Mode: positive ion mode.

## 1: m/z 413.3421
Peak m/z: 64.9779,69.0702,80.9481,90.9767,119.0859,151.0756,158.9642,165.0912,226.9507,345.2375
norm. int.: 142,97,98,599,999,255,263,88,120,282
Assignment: The ion is C28H45O2+. This scan alone may not settle the call. Observed at 394 s.

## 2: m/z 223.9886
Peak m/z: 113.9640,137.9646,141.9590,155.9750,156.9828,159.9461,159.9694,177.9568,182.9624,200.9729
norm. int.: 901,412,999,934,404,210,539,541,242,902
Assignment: Likely inorganic or metal-containing ion. Observed at 423 s.

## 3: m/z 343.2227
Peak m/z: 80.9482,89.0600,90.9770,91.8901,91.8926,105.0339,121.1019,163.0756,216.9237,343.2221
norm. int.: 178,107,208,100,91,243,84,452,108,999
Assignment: Low-mass fragments fit 121.1019 C9H13+, 89.0600 C4H9O2+. Observed at 419 s.

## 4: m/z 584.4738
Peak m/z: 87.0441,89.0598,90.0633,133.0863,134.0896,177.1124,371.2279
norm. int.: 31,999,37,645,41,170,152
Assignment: Tentatively CCCCCCCCCCCCCCOCCOCCOCCOCCOCCOCCOCCOCCO or a related isomer (C30H62O9, [M+NH4]+). Class: Organooxygen compounds. Observed at 394 s.
Assigned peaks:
- 371.2279 = C16H35O9+
- 177.1124 = C8H17O4+
- 133.0863 = C6H13O3+
- 89.0598 = C4H9O2+
Structure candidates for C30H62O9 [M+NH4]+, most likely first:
- CCCCCCCCCCCCCCOCCOCCOCCOCCOCCOCCOCCOCCO 0.59
- not listed 0.41

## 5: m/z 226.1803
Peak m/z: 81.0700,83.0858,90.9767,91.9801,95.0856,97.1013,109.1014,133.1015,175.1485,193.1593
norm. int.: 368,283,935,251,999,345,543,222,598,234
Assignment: Tentative composition C13H24NO2+. Observed at 413 s.
Assigned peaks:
- 133.1015 = C10H13+
- 109.1014 = C8H13+
- 97.1013 = C7H13+
- 95.0856 = C7H11+
- 83.0858 = C6H11+
- 81.0700 = C6H9+

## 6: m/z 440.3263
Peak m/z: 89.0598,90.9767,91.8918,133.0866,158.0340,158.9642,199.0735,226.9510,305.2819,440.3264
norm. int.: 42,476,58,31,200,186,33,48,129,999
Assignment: Low-mass fragments fit 133.0866 C6H13O3+, 89.0598 C4H9O2+. Observed at 416 s.

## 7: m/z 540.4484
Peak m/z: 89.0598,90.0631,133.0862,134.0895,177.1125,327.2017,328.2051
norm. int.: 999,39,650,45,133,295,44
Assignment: Tentatively CCCCCCCCCCCCCCOCCOCCOCCOCCOCCOCCOCCO or a related isomer (C28H58O8, [M+NH4]+). Class: Organooxygen compounds. Observed at 396 s.
Assigned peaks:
- 327.2017 = C14H31O8+
Structure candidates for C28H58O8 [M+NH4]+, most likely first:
- CCCCCCCCCCCCCCOCCOCCOCCOCCOCCOCCOCCO 0.60
- not listed 0.40

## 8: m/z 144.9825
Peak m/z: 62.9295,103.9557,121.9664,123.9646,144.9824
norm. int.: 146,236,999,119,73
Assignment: Likely inorganic or metal-containing ion. Observed at 408 s.

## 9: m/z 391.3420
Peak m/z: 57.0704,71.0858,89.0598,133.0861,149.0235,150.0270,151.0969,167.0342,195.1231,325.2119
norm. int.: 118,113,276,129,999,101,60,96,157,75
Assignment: Tentative composition C22H47O5+. Observed at 401 s.

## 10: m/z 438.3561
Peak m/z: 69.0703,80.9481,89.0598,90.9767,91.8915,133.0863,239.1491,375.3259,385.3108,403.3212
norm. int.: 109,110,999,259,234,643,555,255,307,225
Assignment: Low-mass fragments fit 133.0863 C6H13O3+, 89.0598 C4H9O2+, 69.0703 C5H9+. Observed at 413 s.

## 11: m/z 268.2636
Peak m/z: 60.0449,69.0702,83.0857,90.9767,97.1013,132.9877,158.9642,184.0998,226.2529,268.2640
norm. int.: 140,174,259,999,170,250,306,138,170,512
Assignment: Tentative composition C17H34NO+. Some main peaks are unassigned, so the spectrum may be mixed. Observed at 414 s.

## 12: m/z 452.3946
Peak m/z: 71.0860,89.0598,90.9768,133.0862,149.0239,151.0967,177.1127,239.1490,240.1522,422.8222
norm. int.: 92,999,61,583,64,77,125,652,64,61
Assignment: Likely CCCCCCCCCCCCCCOCCOCCOCCOCCOCCO or a close isomer (C24H50O6, [M+NH4]+). Class: Organooxygen compounds. Observed at 408 s.
Assigned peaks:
- 239.1490 = C10H23O6+
- 151.0967 = C6H15O4+
- 71.0860 = C5H11+
Structure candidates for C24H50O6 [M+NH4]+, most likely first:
- CCCCCCCCCCCCCCOCCOCCOCCOCCOCCO 0.72
- not listed 0.28

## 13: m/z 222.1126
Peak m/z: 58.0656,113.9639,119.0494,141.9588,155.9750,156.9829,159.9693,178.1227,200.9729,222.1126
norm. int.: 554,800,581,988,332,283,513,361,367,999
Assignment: Tentative composition C12H16NO3+. Some main peaks are unassigned, so the spectrum may be mixed. Observed at 418 s.

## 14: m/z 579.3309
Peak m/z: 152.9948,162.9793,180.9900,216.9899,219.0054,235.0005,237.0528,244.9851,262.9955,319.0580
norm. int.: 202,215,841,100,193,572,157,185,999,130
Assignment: C28H52O10P+; most likely C28H51O10P as [M+H]+. No structure assigned. Observed at 405 s.
Assigned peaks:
- 262.9955 = C8H8O8P+
- 244.9851 = C8H6O7P+
- 237.0528 = C8H14O6P+
- 235.0005 = C7H8O7P+
- 219.0054 = C7H8O6P+
- 216.9899 = C7H6O6P+
- 180.9900 = C4H6O6P+
- 162.9793 = C4H4O5P+
- 152.9948 = C3H6O5P+
Structure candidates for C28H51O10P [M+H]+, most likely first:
- CCCCOC(=O)CC(C(=O)OCCCC)P(=O)(OCCCC)C(CC(=O)OCCCC)C(=O)OCCCC (in silico) 0.18
- not listed 0.82

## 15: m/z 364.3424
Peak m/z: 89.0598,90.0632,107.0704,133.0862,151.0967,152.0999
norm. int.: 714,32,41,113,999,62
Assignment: Tentatively 2-[2-(2-tetradecoxyethoxy)ethoxy]ethanol, CCCCCCCCCCCCCCOCCOCCOCCO or a related isomer (C20H42O4, [M+NH4]+). Class: Organooxygen compounds. Observed at 400 s.
Assigned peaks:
- 151.0967 = C6H15O4+
- 107.0704 = C4H11O3+
Structure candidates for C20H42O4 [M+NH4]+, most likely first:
- 2-[2-(2-tetradecoxyethoxy)ethoxy]ethanol, CCCCCCCCCCCCCCOCCOCCOCCO 0.59
- not listed 0.41

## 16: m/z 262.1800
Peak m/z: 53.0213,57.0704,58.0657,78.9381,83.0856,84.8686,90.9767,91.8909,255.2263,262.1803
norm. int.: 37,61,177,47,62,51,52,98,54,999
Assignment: Tentatively Hexylcaine, CC(CNC1CCCCC1)OC(=O)c1ccccc1 (C16H23NO2, [M+H]+). Observed at 414 s.

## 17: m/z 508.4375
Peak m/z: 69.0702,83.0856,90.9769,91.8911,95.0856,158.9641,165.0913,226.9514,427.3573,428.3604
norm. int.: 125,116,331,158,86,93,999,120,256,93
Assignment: C31H58NO4+; most likely C31H54O4 as [M+NH4]+. No structure assigned. Class: Prenol lipids. This scan alone may not settle the call. Observed at 411 s.
Assigned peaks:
- 427.3573 = C29H47O2+
- 165.0913 = C10H13O2+
- 95.0856 = C7H11+
- 83.0856 = C6H11+
- 69.0702 = C5H9+

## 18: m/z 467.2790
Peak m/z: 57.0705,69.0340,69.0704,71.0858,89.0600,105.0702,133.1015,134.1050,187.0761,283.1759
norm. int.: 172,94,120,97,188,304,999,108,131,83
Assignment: C29H39O5+; most likely C29H38O5 as [M+H]+. No structure assigned. Observed at 417 s.
Assigned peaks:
- 187.0761 = C12H11O2+
- 133.1015 = C10H13+
- 105.0702 = C8H9+
- 71.0858 = C5H11+
- 69.0704 = C5H9+
- 69.0340 = C4H5O+
- 57.0705 = C4H9+
Structure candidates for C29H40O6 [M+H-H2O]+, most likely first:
- CCCc1ccc(C2OC(C(O)CO)C3OC(c4ccc(CCC)cc4)OC(CCC)C3O2)cc1 0.11
- not listed 0.89

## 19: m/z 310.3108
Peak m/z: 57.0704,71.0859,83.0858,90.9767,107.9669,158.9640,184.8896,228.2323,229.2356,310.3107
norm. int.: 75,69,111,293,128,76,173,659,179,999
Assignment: Tentatively N-cyclohexyltetradecanamide, CCCCCCCCCCCCCC(=O)NC1CCCCC1 or a related isomer (C20H39NO, [M+H]+). Observed at 418 s.
Assigned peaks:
- 310.3107 = C20H40NO+ (precursor)
- 228.2323 = C14H30NO+
- 83.0858 = C6H11+
- 71.0859 = C5H11+
- 57.0704 = C4H9+
Structure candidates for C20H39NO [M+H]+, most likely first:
- N-cyclohexyltetradecanamide, CCCCCCCCCCCCCC(=O)NC1CCCCC1 0.60
- not listed 0.40

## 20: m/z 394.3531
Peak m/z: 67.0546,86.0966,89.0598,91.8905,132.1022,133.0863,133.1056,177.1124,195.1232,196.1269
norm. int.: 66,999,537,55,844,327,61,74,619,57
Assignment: Tentative composition C21H48NO5+. Observed at 399 s.
Assigned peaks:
- 195.1232 = C8H19O5+
- 67.0546 = C5H7+

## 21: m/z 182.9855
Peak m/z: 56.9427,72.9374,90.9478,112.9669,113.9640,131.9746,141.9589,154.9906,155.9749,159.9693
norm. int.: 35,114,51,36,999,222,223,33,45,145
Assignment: Likely inorganic or metal-containing ion. Observed at 423 s.

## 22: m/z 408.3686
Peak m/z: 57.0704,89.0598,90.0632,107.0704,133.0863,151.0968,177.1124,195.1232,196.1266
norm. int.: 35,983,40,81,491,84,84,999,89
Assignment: Tentatively 2-[2-[2-(2-tetradecoxyethoxy)ethoxy]ethoxy]ethanol, CCCCCCCCCCCCCCOCCOCCOCCOCCO or a related isomer (C22H46O5, [M+NH4]+). Class: Organooxygen compounds. Observed at 399 s.
Assigned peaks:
- 195.1232 = C8H19O5+
- 151.0968 = C6H15O4+
- 107.0704 = C4H11O3+
Structure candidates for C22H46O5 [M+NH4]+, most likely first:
- 2-[2-[2-(2-tetradecoxyethoxy)ethoxy]ethoxy]ethanol, CCCCCCCCCCCCCCOCCOCCOCCOCCO 0.64
- not listed 0.36

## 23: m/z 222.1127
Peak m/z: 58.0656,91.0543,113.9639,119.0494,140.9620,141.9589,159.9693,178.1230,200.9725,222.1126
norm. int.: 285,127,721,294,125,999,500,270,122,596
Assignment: Tentative composition C12H16NO3+. Some main peaks are unassigned, so the spectrum may be mixed. Observed at 397 s.

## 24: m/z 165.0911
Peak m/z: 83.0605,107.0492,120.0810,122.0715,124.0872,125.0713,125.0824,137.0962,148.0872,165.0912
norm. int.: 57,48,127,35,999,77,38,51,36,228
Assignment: Low-mass fragments fit 137.0962 C9H13O+, 125.0713 C6H9N2O+, 124.0872 C6H10N3+, 120.0810 C8H10N+. Observed at 410 s.

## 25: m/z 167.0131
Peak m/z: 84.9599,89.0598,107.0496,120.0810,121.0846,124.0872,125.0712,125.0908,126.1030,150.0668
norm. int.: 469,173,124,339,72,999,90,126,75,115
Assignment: Reads as calcium adduct ion (CaC5H7N2O2+). This scan alone may not settle the call. Observed at 403 s.

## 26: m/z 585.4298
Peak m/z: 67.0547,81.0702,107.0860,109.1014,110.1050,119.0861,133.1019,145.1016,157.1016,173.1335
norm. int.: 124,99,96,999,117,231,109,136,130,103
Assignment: Tentatively Antheraxanthin, CC(C=CC=C(C)C=CC1=C(C)CC(O)CC1(C)C)=CC=CC=C(C)C=CC=C(C)C=CC12OC1(C)CC(O)CC2(C)C or a related isomer (C40H56O3, [M+H]+). Class: Prenol lipids. Observed at 423 s.
Assigned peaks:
- 173.1335 = C13H17+
- 157.1016 = C12H13+
- 145.1016 = C11H13+
- 133.1019 = C10H13+
- 119.0861 = C9H11+
- 109.1014 = C8H13+
- 107.0860 = C8H11+
- 81.0702 = C6H9+
- 67.0547 = C5H7+
Structure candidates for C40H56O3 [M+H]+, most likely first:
- capsanthin, CC(C=CC=C(C)C=CC(=O)C1(C)CC(O)CC1(C)C)=CC=CC=C(C)C=CC=C(C)C=CC1=C(C)CC(O)CC1(C)C 0.30
- Antheraxanthin, CC(C=CC=C(C)C=CC1=C(C)CC(O)CC1(C)C)=CC=CC=C(C)C=CC=C(C)C=CC12OC1(C)CC(O)CC2(C)C 0.26
- CC(=O)CCCC(C)(C)C(=O)C=CC(C)=CC=CC(C)=CC=CC=C(C)C=CC=C(C)C=CC12OC1(C)CCCC2(C)C 0.06
- not listed 0.38

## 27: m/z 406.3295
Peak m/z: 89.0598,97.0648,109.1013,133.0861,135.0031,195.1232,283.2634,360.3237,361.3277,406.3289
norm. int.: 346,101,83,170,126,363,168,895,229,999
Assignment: Tentative composition C23H45NNaO3+. Observed at 421 s.
Assigned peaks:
- 406.3289 = C23H45NNaO3+ (precursor)
- 360.3237 = C22H43NNaO+
- 283.2634 = C18H35O2+
- 109.1013 = C8H13+
- 97.0648 = C6H9O+

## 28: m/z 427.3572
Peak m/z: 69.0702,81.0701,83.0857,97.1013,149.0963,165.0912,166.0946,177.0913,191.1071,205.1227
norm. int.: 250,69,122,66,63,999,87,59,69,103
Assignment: C29H47O2+; most likely C29H46O2 as [M+H]+. No structure assigned. Class: Prenol lipids. Observed at 411 s.
Assigned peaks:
- 205.1227 = C13H17O2+
- 191.1071 = C12H15O2+
- 177.0913 = C11H13O2+
- 165.0912 = C10H13O2+
- 149.0963 = C10H13O+
- 97.1013 = C7H13+
- 83.0857 = C6H11+
- 81.0701 = C6H9+
- 69.0702 = C5H9+
Structure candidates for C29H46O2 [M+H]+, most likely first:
- CC(C)=CCCC(C)=CCCC(C)CCCC1(C)CCc2c(C)c(O)c(C)c(C)c2O1 0.49
- not listed 0.51

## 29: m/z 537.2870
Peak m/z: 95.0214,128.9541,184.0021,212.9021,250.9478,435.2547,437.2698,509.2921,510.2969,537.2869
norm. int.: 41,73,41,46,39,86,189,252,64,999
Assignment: Tentative composition C33H37N4O3+. Observed at 399 s.
Assigned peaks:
- 537.2869 = C33H37N4O3+ (precursor)
- 509.2921 = C32H37N4O2+
- 437.2698 = C29H33N4+
- 435.2547 = C29H31N4+
Structure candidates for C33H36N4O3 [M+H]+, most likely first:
- C=Cc1c(C)c2cc3nc(c(C)c4nc(cc5[nH]c(cc1[nH]2)c(C)c5CC)C(C)=C4)C(CCC(=O)OC=O)C3C 0.16
- C=Cc1c2[nH]c(c1C)C=C1NC(=C3CC(=O)OC(=O)c4c3[nH]c(c4C)C=c3[nH]c(c(C)c3CC)=C2)C(CC)C1C 0.07
- C=Cc1c(C)c2cc3nc(c(CC)c4nc(cc5[nH]c(cc1[nH]2)c(C)c5CC)C(C)=C4C(=O)OC=O)C(C)C3C 0.03
- not listed 0.74

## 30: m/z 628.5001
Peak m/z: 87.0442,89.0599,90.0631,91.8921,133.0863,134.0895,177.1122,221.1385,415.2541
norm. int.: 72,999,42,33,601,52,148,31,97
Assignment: Tentatively CCCCCCCCCCCCCCOCCOCCOCCOCCOCCOCCOCCOCCOCCO or a related isomer (C32H66O10, [M+NH4]+). Class: Organooxygen compounds. Observed at 393 s.
Assigned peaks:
- 415.2541 = C18H39O10+
- 177.1122 = C8H17O4+
- 133.0863 = C6H13O3+
- 89.0599 = C4H9O2+
- 87.0442 = C4H7O2+
Structure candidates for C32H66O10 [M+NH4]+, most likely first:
- CCCCCCCCCCCCCCOCCOCCOCCOCCOCCOCCOCCOCCOCCO 0.65
- not listed 0.35

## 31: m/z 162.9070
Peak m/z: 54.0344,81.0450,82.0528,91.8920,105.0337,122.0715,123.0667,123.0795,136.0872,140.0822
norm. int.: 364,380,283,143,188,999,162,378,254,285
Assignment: Unassigned. Observed at 417 s.

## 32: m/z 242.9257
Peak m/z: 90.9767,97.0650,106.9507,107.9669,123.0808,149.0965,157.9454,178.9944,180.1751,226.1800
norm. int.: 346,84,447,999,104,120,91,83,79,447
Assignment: Likely inorganic or metal-containing ion. Observed at 394 s.

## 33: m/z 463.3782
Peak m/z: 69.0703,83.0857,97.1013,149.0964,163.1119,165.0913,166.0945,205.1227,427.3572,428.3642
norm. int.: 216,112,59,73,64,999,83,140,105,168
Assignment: Tentatively Cc1c(C)c2c(c(C)c1O)CCC(C)(CCCC(C)CCCC(C)(O)CCCC(C)(C)O)O2 or a related isomer (C29H50O4, [M+H]+). Class: Prenol lipids. Observed at 409 s.
Assigned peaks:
- 428.3642 = C29H48O2+•
- 427.3572 = C29H47O2+
- 205.1227 = C13H17O2+
- 165.0913 = C10H13O2+
- 163.1119 = C11H15O+
- 149.0964 = C10H13O+
- 97.1013 = C7H13+
- 83.0857 = C6H11+
- 69.0703 = C5H9+
Structure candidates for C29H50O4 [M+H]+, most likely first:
- Cc1c(C)c2c(c(C)c1O)CCC(C)(CCCC(C)CCCC(C)(O)CCCC(C)(C)O)O2 0.15
- Cc1c(C)c2c(c(C)c1O)CCC(C)(CCCC(C)CC(O)CC(C)CCCC(C)(C)O)O2 0.05
- not listed 0.80

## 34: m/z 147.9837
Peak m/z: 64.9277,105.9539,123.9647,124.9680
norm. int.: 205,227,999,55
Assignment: Likely inorganic or metal-containing ion. Observed at 395 s.

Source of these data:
Organism: Homo sapiens
Instrument: Q Exactive
Study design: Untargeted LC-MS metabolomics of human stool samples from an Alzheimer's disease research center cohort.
Material: stool
Data set: U19 Stanford ADRC Samples
Tags: metabolomics, stool samples
